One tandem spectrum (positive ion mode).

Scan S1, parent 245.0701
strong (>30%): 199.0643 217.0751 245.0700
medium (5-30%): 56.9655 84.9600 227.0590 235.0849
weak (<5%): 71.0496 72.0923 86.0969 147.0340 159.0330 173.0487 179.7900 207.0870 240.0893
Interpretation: Likely metal adduct ion. Retention time: 0.7 min.

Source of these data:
Sample origin: Homo sapiens
MS platform: Q Exactive
Treatment: bacteriophage therapy with antibiotics
Time: day 10
Method: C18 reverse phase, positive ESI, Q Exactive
Material: skin swab
Clinical group: Staphylococcus aureus device infection
Extract: ethanol-water (1:1)
Dataset: Bacteriophage
Keywords: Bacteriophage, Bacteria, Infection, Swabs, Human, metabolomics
